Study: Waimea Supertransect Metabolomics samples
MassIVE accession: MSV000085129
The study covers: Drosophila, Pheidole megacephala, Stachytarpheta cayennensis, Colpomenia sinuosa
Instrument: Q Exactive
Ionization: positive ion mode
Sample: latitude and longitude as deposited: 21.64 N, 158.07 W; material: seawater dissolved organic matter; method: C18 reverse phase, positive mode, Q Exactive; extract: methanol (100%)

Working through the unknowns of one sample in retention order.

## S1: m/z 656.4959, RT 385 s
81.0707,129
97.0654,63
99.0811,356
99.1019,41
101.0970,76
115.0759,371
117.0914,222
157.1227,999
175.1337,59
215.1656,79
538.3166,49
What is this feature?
Ion C33H70NO11+, likely [M+NH4]+ of C33H66O11; structure open. Class: Organooxygen compounds.
Possible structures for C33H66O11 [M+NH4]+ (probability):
- C=CCOCC(C)OCC(C)OCC(C)OCC(C)OCC(C)OCC(C)OCC(C)OCC(C)OCC(C)OCC(C)O (in silico): 15%
- C=CCOC(C)COC(C)COC(C)COC(C)COC(C)COC(C)COC(C)COC(C)COC(C)COC(C)CO (in silico): 5%
- other: 80%
Peak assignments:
- 81.0707: C6H9+
- 97.0654: C6H9O+
- 99.0811: C6H11O+
- 101.0970: C6H13O+
- 115.0759: C6H11O2+
- 117.0914: C6H13O2+
- 157.1227: C9H17O2+
- 175.1337: C9H19O3+
- 215.1656: C12H23O3+

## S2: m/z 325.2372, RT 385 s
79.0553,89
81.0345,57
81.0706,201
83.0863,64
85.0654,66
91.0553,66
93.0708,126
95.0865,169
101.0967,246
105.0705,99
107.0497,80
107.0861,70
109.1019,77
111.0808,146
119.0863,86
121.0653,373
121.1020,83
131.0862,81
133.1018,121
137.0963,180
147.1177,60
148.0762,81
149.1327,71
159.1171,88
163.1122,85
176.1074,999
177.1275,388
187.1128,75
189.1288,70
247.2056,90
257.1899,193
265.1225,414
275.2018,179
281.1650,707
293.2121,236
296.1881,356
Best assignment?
Neutral losses: CH4O to 293.2121. Low-mass fragments fit 163.1122 C11H15O+, 149.1327 C11H17+, 147.1177 C11H15+, 133.1018 C10H13+, 121.1020 C9H13+, 121.0653 C8H9O+, 119.0863 C9H11+, 111.0808 C7H11O+, 109.1019 C8H13+, 107.0861 C8H11+, 107.0497 C7H7O+, 105.0705 C8H9+, 101.0967 C6H13O+, 95.0865 C7H11+, 93.0708 C7H9+, 85.0654 C5H9O+, 83.0863 C6H11+, 81.0706 C6H9+, 81.0345 C5H5O+. No formula scored well. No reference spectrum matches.

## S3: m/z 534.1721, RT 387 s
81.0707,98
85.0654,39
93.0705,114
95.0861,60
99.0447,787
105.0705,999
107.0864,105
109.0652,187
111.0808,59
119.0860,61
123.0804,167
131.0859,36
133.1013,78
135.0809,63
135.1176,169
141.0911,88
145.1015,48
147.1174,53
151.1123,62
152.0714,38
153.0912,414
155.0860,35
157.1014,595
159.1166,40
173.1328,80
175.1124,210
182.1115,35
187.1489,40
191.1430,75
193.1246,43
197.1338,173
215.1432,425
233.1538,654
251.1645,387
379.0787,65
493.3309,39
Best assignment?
Low-mass fragments fit 173.1328 C13H17+, 157.1014 C12H13+, 151.1123 C10H15O+, 147.1174 C11H15+, 135.1176 C10H15+, 135.0809 C9H11O+, 133.1013 C10H13+, 119.0860 C9H11+, 111.0808 C7H11O+, 109.0652 C7H9O+, 107.0864 C8H11+, 105.0705 C8H9+, 99.0447 C5H7O2+, 95.0861 C7H11+, 93.0705 C7H9+, 81.0707 C6H9+. Ranked ion formulas (unconfirmed): C24H28N3O11+ (100% of fragment height). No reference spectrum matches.

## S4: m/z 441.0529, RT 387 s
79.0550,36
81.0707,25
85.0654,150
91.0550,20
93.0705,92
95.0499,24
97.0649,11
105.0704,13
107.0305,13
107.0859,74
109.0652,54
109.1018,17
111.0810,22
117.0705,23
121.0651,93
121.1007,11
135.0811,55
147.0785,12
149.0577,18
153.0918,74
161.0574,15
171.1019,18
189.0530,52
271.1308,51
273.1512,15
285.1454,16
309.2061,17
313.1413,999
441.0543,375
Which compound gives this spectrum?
Low-mass fragments fit 135.0811 C9H11O+, 121.0651 C8H9O+, 109.0652 C7H9O+, 107.0859 C8H11+, 93.0705 C7H9+, 85.0654 C5H9O+. No formula scored well. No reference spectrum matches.

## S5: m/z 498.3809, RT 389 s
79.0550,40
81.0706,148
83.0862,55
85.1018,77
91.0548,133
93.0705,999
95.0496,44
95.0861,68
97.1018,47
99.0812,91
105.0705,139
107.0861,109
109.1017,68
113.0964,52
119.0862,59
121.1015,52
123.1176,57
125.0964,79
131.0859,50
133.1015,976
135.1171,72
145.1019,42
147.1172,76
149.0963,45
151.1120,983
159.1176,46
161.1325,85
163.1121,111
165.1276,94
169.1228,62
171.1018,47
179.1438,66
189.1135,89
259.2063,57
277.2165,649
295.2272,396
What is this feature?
Ranked ion formulas (unconfirmed): C28H52NO6+ (100% of fragment height). Assuming C28H52NO6+: assigned ions: 295.2272 C18H31O3+, 277.2165 C18H29O2+, 259.2063 C18H27O+, 189.1135 C9H17O4+, 179.1438 C12H19O+, 171.1018 C9H15O3+, 169.1228 C10H17O2+, 165.1276 C11H17O+, 163.1121 C11H15O+, 161.1325 C12H17+, 159.1176 C12H15+, 151.1120 C10H15O+, 149.0963 C10H13O+, 147.1172 C11H15+, 145.1019 C11H13+, 135.1171 C10H15+, 133.1015 C10H13+, 131.0859 C10H11+, 125.0964 C8H13O+, 123.1176 C9H15+, 121.1015 C9H13+, 119.0862 C9H11+, 113.0964 C7H13O+, 109.1017 C8H13+, 107.0861 C8H11+, 105.0705 C8H9+, 99.0812 C6H11O+, 97.1018 C7H13+, 95.0861 C7H11+, 95.0496 C6H7O+, 93.0705 C7H9+, 91.0548 C7H7+, 85.1018 C6H13+, 83.0862 C6H11+, 81.0706 C6H9+, 79.0550 C6H7+. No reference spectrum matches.

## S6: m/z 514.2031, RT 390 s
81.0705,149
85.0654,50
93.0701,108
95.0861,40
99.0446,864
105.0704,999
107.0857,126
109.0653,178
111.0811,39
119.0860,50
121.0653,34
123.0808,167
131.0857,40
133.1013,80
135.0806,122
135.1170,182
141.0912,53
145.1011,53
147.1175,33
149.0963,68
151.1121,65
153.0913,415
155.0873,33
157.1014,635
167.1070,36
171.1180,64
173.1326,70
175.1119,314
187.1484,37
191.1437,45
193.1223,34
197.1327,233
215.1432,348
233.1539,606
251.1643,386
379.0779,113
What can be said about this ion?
Low-mass fragments fit 173.1326 C13H17+, 171.1180 C13H15+, 157.1014 C12H13+, 135.1170 C10H15+, 133.1013 C10H13+, 123.0808 C8H11O+, 109.0653 C7H9O+, 107.0857 C8H11+, 105.0704 C8H9+, 99.0446 C5H7O2+, 93.0701 C7H9+, 81.0705 C6H9+. Ranked ion formulas (unconfirmed): C34H28NO4+ (97% of fragment height); C22H32N3O11+ (97% of fragment height). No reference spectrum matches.

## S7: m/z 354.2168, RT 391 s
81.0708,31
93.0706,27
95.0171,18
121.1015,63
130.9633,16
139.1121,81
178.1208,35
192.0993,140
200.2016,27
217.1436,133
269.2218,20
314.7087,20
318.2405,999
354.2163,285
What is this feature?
Neutral losses: HCl to 318.2405. Low-mass fragments fit 139.1121 C9H15O+, 121.1015 C9H13+. No formula scored well. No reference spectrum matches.

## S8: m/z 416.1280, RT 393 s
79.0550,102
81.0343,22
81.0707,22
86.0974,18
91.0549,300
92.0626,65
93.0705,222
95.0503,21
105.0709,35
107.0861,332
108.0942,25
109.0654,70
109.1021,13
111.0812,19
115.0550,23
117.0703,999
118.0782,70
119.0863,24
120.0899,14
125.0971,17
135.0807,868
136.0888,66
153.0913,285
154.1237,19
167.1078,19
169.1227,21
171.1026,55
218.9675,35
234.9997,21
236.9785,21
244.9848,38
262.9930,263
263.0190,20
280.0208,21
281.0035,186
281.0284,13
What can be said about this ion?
Low-mass fragments fit 171.1026 C9H15O3+, 117.0703 C9H9+, 109.0654 C7H9O+, 107.0861 C8H11+, 93.0705 C7H9+, 91.0549 C7H7+, 79.0550 C6H7+. Often a marker: 91.0549 (benzyl or tropylium); isomers are possible. Ranked ion formulas (unconfirmed): C14H23N3NaO10+ (89% of fragment height). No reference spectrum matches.

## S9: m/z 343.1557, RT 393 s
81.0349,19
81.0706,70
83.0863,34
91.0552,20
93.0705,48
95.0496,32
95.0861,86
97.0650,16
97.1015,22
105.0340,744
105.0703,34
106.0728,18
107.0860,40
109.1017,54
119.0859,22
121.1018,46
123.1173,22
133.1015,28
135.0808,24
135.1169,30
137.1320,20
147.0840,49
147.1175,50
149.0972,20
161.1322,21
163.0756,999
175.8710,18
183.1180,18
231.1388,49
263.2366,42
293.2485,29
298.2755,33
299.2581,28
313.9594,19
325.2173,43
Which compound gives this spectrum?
[M+H]+ of C20H22O5; best candidate, uncertain: Di(propylene glycol) dibenzoate, CC(COCC(C)OC(=O)c1ccccc1)OC(=O)c1ccccc1. Class: Benzene and substituted derivatives.
Possible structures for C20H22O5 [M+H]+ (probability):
- Di(propylene glycol) dibenzoate, CC(COCC(C)OC(=O)c1ccccc1)OC(=O)c1ccccc1: 56%
- 2-(2-benzoyloxypropoxy)propyl benzoate, CC(COC(=O)c1ccccc1)OCC(C)OC(=O)c1ccccc1: 11%
- 3-(3-benzoyloxypropoxy)propyl benzoate, O=C(OCCCOCCCOC(=O)c1ccccc1)c1ccccc1: 10%
- 2-(1-benzoyloxypropan-2-yloxy)propyl benzoate, CC(COC(=O)c1ccccc1)OC(C)COC(=O)c1ccccc1: 9%
- other: 14%
Peak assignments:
- 81.0706: C6H9+
- 93.0705: C7H9+
- 95.0861: C7H11+
- 105.0340: C7H5O+
- 109.1017: C8H13+
- 121.1018: C9H13+
- 147.1175: C11H15+
- 163.0756: C10H11O2+
- 231.1388: C15H19O2+

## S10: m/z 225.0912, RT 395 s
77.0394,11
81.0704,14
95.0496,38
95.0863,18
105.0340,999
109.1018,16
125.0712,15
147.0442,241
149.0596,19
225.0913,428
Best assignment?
Likely Dibenzoylmethane, O=C(CC(=O)c1ccccc1)c1ccccc1 (C15H12O2, [M+H]+).
Possible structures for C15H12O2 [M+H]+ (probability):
- Dibenzoylmethane, O=C(CC(=O)c1ccccc1)c1ccccc1: 77%
- other: 23%
Peak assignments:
- 105.0340: C7H5O+ benzoyl
- 147.0442: C9H7O2+ (loss of C6H6)
- 225.0913: C15H13O2+ (precursor)

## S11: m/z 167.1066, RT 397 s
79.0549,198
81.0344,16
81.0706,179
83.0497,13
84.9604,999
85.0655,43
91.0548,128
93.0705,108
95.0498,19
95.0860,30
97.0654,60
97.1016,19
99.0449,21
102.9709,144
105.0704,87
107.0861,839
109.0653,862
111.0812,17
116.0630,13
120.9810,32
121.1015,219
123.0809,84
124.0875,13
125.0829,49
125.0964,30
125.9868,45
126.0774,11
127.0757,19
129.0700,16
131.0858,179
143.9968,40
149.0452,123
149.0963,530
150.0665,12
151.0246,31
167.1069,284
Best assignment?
Ion formula C10H15O2+; adduct and structure open.
Peak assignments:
- 79.0549: C6H7+ (loss of C4H8O2)
- 81.0706: C6H9+ (loss of C4H6O2)
- 85.0655: C5H9O+ (loss of C5H6O)
- 91.0548: C7H7+ (loss of C3H8O2)
- 93.0705: C7H9+ (loss of C3H6O2)
- 97.0654: C6H9O+ (loss of C4H6O)
- 105.0704: C8H9+ (loss of C2H6O2)
- 107.0861: C8H11+ (loss of C2H4O2)
- 109.0653: C7H9O+ (loss of C3H6O)
- 121.1015: C9H13+ (loss of CH2O2)
- 123.0809: C8H11O+ (loss of C2H4O)
- 131.0858: C10H11+ (loss of 2 H2O)
- 149.0963: C10H13O+ (loss of H2O)
- 167.1069: C10H15O2+ (precursor)

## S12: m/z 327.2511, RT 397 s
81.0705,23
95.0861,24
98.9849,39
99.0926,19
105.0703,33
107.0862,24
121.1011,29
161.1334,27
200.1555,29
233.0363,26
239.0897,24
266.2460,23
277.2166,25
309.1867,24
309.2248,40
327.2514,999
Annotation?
Ion formula C17H36NaO4+; adduct and structure open. This ion alone may not settle the call.

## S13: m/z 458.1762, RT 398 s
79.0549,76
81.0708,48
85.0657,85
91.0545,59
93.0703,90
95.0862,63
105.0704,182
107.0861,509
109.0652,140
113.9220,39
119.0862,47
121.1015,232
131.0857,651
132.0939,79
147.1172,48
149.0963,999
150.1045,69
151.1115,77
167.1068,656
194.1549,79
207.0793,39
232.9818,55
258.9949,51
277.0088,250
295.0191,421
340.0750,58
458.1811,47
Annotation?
Low-mass fragments fit 131.0857 C10H11+, 121.1015 C9H13+, 109.0652 C7H9O+, 107.0861 C8H11+, 105.0704 C8H9+, 95.0862 C7H11+, 93.0703 C7H9+, 91.0545 C7H7+, 85.0657 C5H9O+, 79.0549 C6H7+. No formula scored well. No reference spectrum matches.

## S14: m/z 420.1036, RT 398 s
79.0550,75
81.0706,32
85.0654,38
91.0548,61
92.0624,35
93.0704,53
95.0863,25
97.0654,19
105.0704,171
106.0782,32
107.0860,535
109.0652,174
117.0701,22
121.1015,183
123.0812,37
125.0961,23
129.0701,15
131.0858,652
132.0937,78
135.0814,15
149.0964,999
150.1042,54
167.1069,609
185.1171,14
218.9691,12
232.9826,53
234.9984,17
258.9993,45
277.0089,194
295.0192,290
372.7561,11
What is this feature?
Low-mass fragments fit 131.0858 C10H11+, 121.1015 C9H13+, 109.0652 C7H9O+, 107.0860 C8H11+, 105.0704 C8H9+, 93.0704 C7H9+, 91.0548 C7H7+, 79.0550 C6H7+. Ranked ion formulas (unconfirmed): C14H24NNaO10P+ (100% of fragment height); C21H23ClNO4S+ (100% of fragment height). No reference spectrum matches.

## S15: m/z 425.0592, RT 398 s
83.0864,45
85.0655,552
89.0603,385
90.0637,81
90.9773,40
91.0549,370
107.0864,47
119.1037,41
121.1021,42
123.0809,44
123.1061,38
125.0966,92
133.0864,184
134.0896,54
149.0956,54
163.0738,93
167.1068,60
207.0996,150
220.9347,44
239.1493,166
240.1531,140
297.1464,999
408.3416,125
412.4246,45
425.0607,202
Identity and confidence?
Low-mass fragments fit 133.0864 C6H13O3+, 125.0966 C8H13O+, 91.0549 C7H7+, 89.0603 C4H9O2+, 85.0655 C5H9O+. Often a marker: 133.0864 (polyethylene glycol unit), 91.0549 (benzyl or tropylium), 89.0603 (polyethylene glycol unit); isomers are possible. No formula scored well. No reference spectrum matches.

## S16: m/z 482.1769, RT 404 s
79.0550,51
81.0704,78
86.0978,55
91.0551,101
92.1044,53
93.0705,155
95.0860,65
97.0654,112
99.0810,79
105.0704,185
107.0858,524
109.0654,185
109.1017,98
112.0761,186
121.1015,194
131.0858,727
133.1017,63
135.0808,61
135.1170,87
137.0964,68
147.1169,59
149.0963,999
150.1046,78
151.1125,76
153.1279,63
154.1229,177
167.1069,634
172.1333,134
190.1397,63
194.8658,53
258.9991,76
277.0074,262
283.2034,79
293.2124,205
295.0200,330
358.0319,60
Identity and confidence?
Low-mass fragments fit 153.1279 C10H17O+, 151.1125 C10H15O+, 147.1169 C11H15+, 137.0964 C9H13O+, 135.1170 C10H15+, 135.0808 C9H11O+, 133.1017 C10H13+, 131.0858 C10H11+, 121.1015 C9H13+, 112.0761 C6H10NO+, 109.1017 C8H13+, 109.0654 C7H9O+, 107.0858 C8H11+, 105.0704 C8H9+, 99.0810 C6H11O+, 97.0654 C6H9O+, 95.0860 C7H11+, 93.0705 C7H9+, 91.0551 C7H7+, 81.0704 C6H9+, 79.0550 C6H7+. Ranked ion formulas (unconfirmed): C21H28N3O10+ (95% of fragment height). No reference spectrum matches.
